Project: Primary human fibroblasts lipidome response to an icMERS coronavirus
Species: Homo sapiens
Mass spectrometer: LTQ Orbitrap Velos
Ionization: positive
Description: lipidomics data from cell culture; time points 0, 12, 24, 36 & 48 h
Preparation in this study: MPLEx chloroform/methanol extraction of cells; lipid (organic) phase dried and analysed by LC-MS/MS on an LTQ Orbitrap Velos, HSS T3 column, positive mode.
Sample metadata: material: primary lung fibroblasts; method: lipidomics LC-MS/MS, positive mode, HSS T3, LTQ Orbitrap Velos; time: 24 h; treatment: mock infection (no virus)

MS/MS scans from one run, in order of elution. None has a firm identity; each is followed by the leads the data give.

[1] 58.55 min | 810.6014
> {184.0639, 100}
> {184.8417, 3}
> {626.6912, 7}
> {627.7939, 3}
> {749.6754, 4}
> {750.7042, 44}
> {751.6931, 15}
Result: Best ion formula, uncertain: C46H85NO8P+.

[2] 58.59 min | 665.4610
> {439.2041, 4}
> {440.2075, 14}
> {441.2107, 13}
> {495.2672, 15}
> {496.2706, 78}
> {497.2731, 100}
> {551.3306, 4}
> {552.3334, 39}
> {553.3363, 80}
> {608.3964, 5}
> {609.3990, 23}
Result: Losses from the precursor: C4H8 to 609.3990. Best ion formula, uncertain: C42H64O4P+. The selected precursor is its M+2 isotope peak.

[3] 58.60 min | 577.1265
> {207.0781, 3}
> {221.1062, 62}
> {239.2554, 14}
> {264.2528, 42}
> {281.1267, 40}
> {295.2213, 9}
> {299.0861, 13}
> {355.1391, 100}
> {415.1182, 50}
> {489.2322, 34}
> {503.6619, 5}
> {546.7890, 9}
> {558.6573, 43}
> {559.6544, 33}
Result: Likely siloxane background ion. This scan alone may not settle the call.

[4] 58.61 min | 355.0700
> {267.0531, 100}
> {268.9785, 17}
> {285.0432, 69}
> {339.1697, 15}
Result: Likely siloxane background ion. This scan alone may not settle the call.

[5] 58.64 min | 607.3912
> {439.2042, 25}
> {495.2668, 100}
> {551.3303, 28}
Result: Losses from the precursor: C4H8 to 551.3303. C38H56O4P+; most likely C38H55O4P as [M+H]+. No structure assigned. Class: Organic phosphoric acids and derivatives.
Possible structures for C38H55O4P [M+H]+ (probability): CC(C)(C)c1ccc(OP(=O)(Oc2ccc(C(C)(C)C)cc2C(C)(C)C)Oc2ccc(C(C)(C)C)cc2C(C)(C)C)cc1 (in silico) 16%; (2-tert-butylphenyl) bis(2,4-ditert-butylphenyl) phosphate, CC(C)(C)c1ccc(OP(=O)(Oc2ccccc2C(C)(C)C)Oc2ccc(C(C)(C)C)cc2C(C)(C)C)c(C(C)(C)C)c1 4%; other 80%

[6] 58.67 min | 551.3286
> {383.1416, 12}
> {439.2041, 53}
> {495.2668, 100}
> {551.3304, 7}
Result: Losses from the precursor: C4H8 to 495.2668. Tentatively bis(2,4-ditert-butylphenyl) phenyl phosphate, CC(C)(C)c1ccc(OP(=O)(Oc2ccccc2)Oc2ccc(C(C)(C)C)cc2C(C)(C)C)c(C(C)(C)C)c1 or a related isomer (C34H47O4P, [M+H]+).
Possible structures for C34H47O4P [M+H]+ (probability): bis(2,4-ditert-butylphenyl) phenyl phosphate, CC(C)(C)c1ccc(OP(=O)(Oc2ccccc2)Oc2ccc(C(C)(C)C)cc2C(C)(C)C)c(C(C)(C)C)c1 33%; other 67%

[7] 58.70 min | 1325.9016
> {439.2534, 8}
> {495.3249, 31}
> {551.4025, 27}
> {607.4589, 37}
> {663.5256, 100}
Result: Best ion formula, uncertain: C84H127O8P2+. This ion alone may not settle the call. Much of the strong signal is not assigned to this ion.

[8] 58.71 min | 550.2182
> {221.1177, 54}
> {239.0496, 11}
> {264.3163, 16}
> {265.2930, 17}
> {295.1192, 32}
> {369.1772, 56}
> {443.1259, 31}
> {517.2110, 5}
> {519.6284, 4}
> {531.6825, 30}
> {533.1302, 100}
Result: Likely siloxane background ion. This scan alone may not settle the call.
